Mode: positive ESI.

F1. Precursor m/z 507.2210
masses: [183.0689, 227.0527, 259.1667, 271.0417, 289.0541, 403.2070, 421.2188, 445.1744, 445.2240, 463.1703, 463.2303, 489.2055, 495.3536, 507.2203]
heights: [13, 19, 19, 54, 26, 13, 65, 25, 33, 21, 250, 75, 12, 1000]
label: [null, "C8H12NaO6+", "C15H24NaO2+", "C9H12NaO8+", "C9H14NaO9+", null, "C21H34NaO7+ (C3H2O3 lost)", null, null, null, "C23H36NaO8+ (CO2 lost)", null, null, "precursor"]
Result: Ion C24H36NaO10+, likely [M+Na]+ of C24H36O10; structure open. Likely class: Prenol lipids. A better scan would help confirm this. Estimated probability 0.91. Retention time: 358 s.

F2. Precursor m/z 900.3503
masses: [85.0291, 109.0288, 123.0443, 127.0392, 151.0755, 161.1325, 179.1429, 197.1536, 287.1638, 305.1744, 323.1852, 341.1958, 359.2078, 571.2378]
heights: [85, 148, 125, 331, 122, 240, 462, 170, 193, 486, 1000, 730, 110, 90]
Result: By mass alone: 161.1325 C12H17+, 123.0443 C7H7O2+, 109.0288 C6H5O2+, 85.0291 C4H5O2+. Retention time: 346 s.

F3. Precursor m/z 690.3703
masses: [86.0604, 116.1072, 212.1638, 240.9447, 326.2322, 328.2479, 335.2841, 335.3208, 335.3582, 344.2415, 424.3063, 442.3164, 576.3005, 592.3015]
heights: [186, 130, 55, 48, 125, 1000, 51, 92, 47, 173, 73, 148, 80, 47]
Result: By mass alone: 116.1072 C6H14NO+, 86.0604 C4H8NO+. Retention time: 355 s.

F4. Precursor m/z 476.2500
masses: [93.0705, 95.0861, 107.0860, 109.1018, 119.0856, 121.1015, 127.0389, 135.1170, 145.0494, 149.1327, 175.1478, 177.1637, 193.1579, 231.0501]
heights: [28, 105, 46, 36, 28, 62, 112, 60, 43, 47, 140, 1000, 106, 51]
label: [null, "C7H11+", "C8H11+", null, null, "C9H13+", null, "C10H15+", "C6H9O4+", "C11H17+", "C13H19+", "C13H21+", "C13H21O+", "C9H11O7+"]
Result: Ion C22H38NO10+, likely [M+NH4]+ of C22H34O10; structure open. Estimated probability 0.82. Retention time: 349 s.

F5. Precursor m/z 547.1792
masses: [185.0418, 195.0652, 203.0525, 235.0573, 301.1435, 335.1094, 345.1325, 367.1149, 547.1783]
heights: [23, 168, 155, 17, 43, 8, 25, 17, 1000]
label: ["C6H10NaO5+", "C10H11O4+", "C6H12NaO6+", "C10H12NaO5+", "C18H21O4+", "C15H20NaO7+", null, "C19H20NaO6+", "precursor"]
Result: Best ion formula, uncertain: C25H32NaO12+. Estimated probability 0.89. Retention time: 346 s.

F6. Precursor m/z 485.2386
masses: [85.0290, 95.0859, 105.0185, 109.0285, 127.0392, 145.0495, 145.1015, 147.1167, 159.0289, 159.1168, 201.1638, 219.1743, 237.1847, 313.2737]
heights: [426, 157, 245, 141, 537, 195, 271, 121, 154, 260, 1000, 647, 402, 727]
label: ["C4H5O2+", "C7H11+", "C3H5O4+", "C6H5O2+", null, "C6H9O4+", "C11H13+", "C11H15+", "C6H7O5+", "C12H15+", "C15H21+", "C15H23O+", "C15H25O2+", null]
Result: Ion C24H37O10+, likely [M+H]+ of C24H36O10; structure open. Estimated probability 0.77. Retention time: 358 s.

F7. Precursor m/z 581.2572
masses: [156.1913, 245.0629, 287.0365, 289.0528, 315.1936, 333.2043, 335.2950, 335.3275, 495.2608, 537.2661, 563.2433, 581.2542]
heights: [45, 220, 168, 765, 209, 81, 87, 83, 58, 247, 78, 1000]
label: [null, "C8H14NaO7+", "C9H12NaO9+", "C9H14NaO9+", "C18H28NaO3+", "C18H30NaO4+", "C22H39O2+", null, "C26H39O9+ (CH3NaO3 lost)", "C26H42NaO10+ (CO2 lost)", null, "precursor"]
Result: Best ion formula, uncertain: C27H42NaO12+. Estimated probability 0.68. Retention time: 341 s.

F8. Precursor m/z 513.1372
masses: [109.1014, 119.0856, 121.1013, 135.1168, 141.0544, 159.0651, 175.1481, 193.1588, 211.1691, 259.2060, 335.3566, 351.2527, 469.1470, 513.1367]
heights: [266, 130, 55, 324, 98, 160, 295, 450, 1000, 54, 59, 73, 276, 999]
label: ["C8H13+", "C9H11+", "C9H13+", "C10H15+", "C7H9O3+", "C7H11O4+", "C13H19+", "C13H21O+", null, null, null, null, "C23H26NaO9+ (CO2 lost)", "precursor"]
Result: Ion C24H26NaO11+, likely [M+Na]+ of C24H26O11; structure open. A better scan would help confirm this. Estimated probability 0.86. Retention time: 376 s.

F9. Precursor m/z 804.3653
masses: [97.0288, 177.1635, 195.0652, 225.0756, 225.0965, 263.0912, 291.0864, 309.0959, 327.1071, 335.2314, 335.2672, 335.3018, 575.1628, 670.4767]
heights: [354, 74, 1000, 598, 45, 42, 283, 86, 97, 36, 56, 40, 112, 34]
label: ["C5H5O2+", "C13H21+", "C10H11O4+", "C11H13O5+", "C8H17O7+", "C14H15O5+", "C15H15O6+", "C15H17O7+", "C15H19O8+", null, null, null, "C24H31O16+", null]
Result: Ion C37H58NO18+, likely [M+NH4]+ of C37H54O18; structure open. Estimated probability 0.82. Retention time: 356 s.

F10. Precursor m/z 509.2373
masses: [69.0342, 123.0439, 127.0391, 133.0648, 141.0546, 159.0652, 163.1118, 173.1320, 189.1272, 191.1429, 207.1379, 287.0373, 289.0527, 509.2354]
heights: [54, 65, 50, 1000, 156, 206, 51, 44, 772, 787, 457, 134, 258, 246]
label: ["C4H5O+", "C7H7O2+", null, "C9H9O+", "C7H9O3+", "C7H11O4+", "C11H15O+", "C13H17+", "C13H17O+", "C13H19O+", "C13H19O2+", null, null, "precursor"]
Result: Ion C26H37O10+, likely [M+H]+ of C26H36O10; structure open. A better scan would help confirm this. Estimated probability 0.76. Retention time: 362 s.

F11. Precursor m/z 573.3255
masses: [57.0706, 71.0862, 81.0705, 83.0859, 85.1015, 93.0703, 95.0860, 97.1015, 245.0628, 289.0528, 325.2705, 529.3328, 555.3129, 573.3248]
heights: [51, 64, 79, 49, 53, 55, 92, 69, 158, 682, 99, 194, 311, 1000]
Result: Best ion formula, uncertain: C29H49O11+. A better scan would help confirm this. Retention time: 359 s.

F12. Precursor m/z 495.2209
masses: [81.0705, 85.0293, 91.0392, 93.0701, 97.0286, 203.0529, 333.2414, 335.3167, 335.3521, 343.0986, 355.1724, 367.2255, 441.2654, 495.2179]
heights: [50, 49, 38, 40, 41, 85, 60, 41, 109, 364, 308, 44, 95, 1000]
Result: By mass alone: 97.0286 C5H5O2+, 93.0701 C7H9+, 91.0392 C3H7O3+, 85.0293 C4H5O2+, 81.0705 C6H9+. Retention time: 377 s.

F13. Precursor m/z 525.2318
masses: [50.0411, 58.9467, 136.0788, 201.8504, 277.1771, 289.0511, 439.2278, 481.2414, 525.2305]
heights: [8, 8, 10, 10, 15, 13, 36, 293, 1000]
label: [null, null, null, null, "C15H26NaO3+", null, null, "C23H38NaO9+ (CO2 lost)", "precursor"]
Result: Best ion formula, uncertain: C24H38NaO11+. A better scan would help confirm this. Estimated probability 0.70. Retention time: 348 s.

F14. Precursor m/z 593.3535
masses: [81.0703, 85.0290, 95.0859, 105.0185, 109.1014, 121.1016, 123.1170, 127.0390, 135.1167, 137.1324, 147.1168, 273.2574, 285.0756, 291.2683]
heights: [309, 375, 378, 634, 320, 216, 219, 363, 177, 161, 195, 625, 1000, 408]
label: ["C6H9+", "C4H5O2+", "C7H11+", "C3H5O4+", "C8H13+", "C9H13+", "C9H15+", null, "C10H15+", "C10H17+", "C11H15+", "C20H33+", "C16H13O5+", "C20H35O+"]
Result: Ion C29H53O12+, likely [M+H]+ of C29H52O12; structure open. Estimated probability 0.76. Retention time: 343 s.

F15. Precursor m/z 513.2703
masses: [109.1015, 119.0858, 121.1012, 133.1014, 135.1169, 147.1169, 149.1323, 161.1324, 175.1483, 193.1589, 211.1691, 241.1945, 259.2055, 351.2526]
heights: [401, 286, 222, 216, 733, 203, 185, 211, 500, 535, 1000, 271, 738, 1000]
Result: Ranked ion formulas (unconfirmed): C26H41O10+ 0.78. Assuming C26H41O10+: fragments: 351.2526 C21H35O4+, 259.2055 C18H27O+, 241.1945 C18H25+, 211.1691 C13H23O2+, 193.1589 C13H21O+, 175.1483 C13H19+, 161.1324 C12H17+, 149.1323 C11H17+, 147.1169 C11H15+, 135.1169 C10H15+, 133.1014 C10H13+, 121.1012 C9H13+, 119.0858 C9H11+, 109.1015 C8H13+. Retention time: 374 s.

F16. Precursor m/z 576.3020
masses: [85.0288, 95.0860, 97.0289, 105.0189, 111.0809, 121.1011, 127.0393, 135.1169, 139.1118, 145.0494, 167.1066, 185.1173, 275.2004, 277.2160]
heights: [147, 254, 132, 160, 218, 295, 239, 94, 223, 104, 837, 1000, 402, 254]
label: ["C4H5O2+", "C7H11+", "C5H5O2+", "C3H5O4+", "C7H11O+", "C9H13+", null, "C10H15+", "C9H15O+", "C6H9O4+", "C10H15O2+", "C10H17O3+", "C18H27O2+", "C18H29O2+"]
Result: Best ion formula, uncertain: C25H47NNaO12+. Another ion of the same compound would help confirm this. Estimated probability 0.55. Retention time: 347 s.

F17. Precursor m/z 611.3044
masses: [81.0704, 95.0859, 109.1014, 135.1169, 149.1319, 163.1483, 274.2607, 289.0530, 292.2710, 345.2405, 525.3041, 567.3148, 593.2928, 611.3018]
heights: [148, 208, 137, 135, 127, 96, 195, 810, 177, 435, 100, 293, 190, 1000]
label: ["C6H9+", "C7H11+", "C8H13+", "C10H15+", "C11H17+", "C12H19+", null, "C9H14NaO9+", null, "C20H34NaO3+", "C26H46NaO9+ (C3H2O3 lost)", "C28H48NaO10+ (CO2 lost)", "C29H46NaO11+ (H2O lost)", "precursor"]
Result: Best ion formula, uncertain: C29H48NaO12+. Likely class: Prenol lipids. Estimated probability 0.84. Retention time: 346 s.

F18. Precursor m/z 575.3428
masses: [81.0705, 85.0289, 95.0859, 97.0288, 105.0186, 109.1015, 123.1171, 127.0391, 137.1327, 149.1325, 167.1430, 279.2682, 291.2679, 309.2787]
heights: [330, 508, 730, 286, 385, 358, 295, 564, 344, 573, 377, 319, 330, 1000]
label: ["C6H9+", "C4H5O2+", "C7H11+", "C5H5O2+", "C3H5O4+", "C8H13+", "C9H15+", null, "C10H17+", "C11H17+", "C11H19O+", "C19H35O+", "C20H35O+", "C20H37O2+"]
Result: Ion C29H51O11+, likely [M+H]+ of C29H50O11; structure open. Likely class: Prenol lipids. Estimated probability 0.83. Retention time: 361 s.

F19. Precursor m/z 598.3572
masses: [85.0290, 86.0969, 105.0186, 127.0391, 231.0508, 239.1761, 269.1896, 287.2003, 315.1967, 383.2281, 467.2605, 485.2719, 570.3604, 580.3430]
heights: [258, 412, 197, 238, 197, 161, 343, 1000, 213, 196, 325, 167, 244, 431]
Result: By mass alone: 105.0186 C3H5O4+, 86.0969 C5H12N+, 85.0290 C4H5O2+. Retention time: 339 s.

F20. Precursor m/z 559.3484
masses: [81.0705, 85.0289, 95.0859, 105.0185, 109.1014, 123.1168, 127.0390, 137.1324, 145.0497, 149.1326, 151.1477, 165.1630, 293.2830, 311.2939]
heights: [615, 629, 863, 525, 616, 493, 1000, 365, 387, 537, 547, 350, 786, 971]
label: ["C6H9+", "C4H5O2+", "C7H11+", "C3H5O4+", "C8H13+", "C9H15+", null, "C10H17+", "C6H9O4+", "C11H17+", "C11H19+", "C12H21+", "C20H37O+", "C20H39O2+"]
Result: Best ion formula, uncertain: C29H51O10+. Estimated probability 0.81. Retention time: 352 s.

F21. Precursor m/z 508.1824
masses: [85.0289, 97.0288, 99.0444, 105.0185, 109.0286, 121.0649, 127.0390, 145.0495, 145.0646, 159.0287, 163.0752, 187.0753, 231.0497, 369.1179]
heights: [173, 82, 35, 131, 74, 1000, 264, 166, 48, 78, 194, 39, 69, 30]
label: ["C4H5O2+", "C5H5O2+", null, "C3H5O4+", "C6H5O2+", "C8H9O+", null, "C6H9O4+", "C10H9O+", "C6H7O5+", "C10H11O2+", null, "C9H11O7+", null]
Result: Ion C24H30NO11+, likely [M+NH4]+ of C24H26O11; structure open. Estimated probability 0.83. Retention time: 369 s.

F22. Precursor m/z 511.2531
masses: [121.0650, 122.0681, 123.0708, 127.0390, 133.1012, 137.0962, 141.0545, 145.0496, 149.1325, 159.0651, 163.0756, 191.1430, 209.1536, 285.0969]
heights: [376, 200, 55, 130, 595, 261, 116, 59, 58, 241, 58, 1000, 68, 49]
label: ["C8H9O+", null, null, null, "C10H13+", "C9H13O+", "C7H9O3+", "C6H9O4+", "C11H17+", "C7H11O4+", "C10H11O2+", "C13H19O+", "C13H21O2+", "C13H17O7+"]
Result: Ion C26H39O10+, likely [M+H]+ of C26H38O10; structure open. A better scan would help confirm this. Estimated probability 0.74. Retention time: 370 s.

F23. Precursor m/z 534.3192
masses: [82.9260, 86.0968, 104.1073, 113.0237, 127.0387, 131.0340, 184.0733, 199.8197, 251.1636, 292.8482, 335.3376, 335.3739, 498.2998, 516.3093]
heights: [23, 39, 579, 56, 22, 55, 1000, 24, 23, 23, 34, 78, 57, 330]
label: [null, null, "C5H14NO+", "C5H5O3+", null, "C5H7O4+", "C5H15NO4P+", null, null, null, null, null, "C26H45NO6P+ (2 H2O lost)", "C26H47NO7P+ (H2O lost)"]
Result: Likely the lipid PC 18:2 (C26H48NO8P, [M+H]+). Estimated probability 0.86. Retention time: 386 s.

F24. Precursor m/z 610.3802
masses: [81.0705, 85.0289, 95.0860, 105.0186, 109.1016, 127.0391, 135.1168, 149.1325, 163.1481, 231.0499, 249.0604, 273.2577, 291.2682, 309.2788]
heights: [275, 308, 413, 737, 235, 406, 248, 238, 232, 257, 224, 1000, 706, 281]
label: ["C6H9+", "C4H5O2+", "C7H11+", "C3H5O4+", "C8H13+", null, "C10H15+", "C11H17+", "C12H19+", "C9H11O7+", "C9H13O8+", "C20H33+", "C20H35O+", "C20H37O2+"]
Result: Ion C29H56NO12+, likely [M+NH4]+ of C29H52O12; structure open. Estimated probability 0.82. Retention time: 343 s.

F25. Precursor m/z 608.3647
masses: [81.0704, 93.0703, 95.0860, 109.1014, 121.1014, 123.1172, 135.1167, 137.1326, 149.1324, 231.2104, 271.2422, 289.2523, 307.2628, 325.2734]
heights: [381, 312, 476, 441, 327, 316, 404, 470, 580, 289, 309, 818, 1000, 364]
label: ["C6H9+", "C7H9+", "C7H11+", "C8H13+", "C9H13+", "C9H15+", "C10H15+", "C10H17+", "C11H17+", "C17H27+", "C20H31+", "C20H33O+", "C20H35O2+", "C20H37O3+"]
Result: Best ion formula, uncertain: C29H54NO12+. Estimated probability 0.56. Retention time: 354 s.

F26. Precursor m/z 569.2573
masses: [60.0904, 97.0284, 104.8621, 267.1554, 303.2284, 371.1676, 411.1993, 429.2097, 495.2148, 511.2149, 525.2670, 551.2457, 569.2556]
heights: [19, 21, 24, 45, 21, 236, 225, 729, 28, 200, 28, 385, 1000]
label: [null, null, null, null, null, "C16H28NaO8+", "C19H32NaO8+", "C19H34NaO9+", null, "C23H36NaO11+ (C3H6O lost)", null, "C26H40NaO11+ (H2O lost)", "precursor"]
Result: Best ion formula, uncertain: C26H42NaO12+. Estimated probability 0.81. Retention time: 341 s.

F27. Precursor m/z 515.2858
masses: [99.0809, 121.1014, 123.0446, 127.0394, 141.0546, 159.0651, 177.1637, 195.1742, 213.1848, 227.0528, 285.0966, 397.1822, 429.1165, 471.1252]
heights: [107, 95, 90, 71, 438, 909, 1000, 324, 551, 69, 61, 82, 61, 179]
label: ["C6H11O+", "C9H13+", "C7H7O2+", null, "C7H9O3+", "C7H11O4+", "C13H21+", "C13H23O+", "C13H25O2+", null, "C13H17O7+", null, null, null]
Result: Best ion formula, uncertain: C26H43O10+. Estimated probability 0.81. Retention time: 354 s.

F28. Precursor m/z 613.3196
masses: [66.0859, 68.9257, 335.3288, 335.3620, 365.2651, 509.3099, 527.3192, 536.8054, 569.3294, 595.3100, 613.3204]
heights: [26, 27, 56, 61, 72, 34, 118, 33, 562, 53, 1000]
label: [null, null, "C21H44NaO+", null, "C20H38NaO4+", null, "C26H48NaO9+ (C3H2O3 lost)", null, "C28H50NaO10+ (CO2 lost)", "C29H48NaO11+ (H2O lost)", "precursor"]
Result: Best ion formula, uncertain: C29H50NaO12+. Estimated probability 0.60. Retention time: 371 s.

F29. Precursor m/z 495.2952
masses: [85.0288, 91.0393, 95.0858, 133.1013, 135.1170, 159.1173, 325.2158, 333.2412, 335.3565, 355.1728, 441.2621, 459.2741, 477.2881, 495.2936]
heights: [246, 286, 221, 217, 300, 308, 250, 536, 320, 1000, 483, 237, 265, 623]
label: ["C4H5O2+", "C3H7O3+", "C7H11+", "C10H13+", "C10H15+", "C12H15+", null, "C21H33O3+", null, null, "C27H37O5+ (3 H2O lost)", "C27H39O6+ (2 H2O lost)", null, "precursor"]
Result: Best ion formula, uncertain: C27H43O8+. Another ion of the same compound would help confirm this. Estimated probability 0.85. Retention time: 380 s.

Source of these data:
Sample origin: Origanum
MS platform: Orbitrap Fusion
Study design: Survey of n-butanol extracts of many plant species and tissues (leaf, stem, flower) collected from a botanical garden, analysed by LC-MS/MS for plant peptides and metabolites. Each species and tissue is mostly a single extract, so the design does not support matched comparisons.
Setting: botanical garden, adult live plants
Material: leaf
Title: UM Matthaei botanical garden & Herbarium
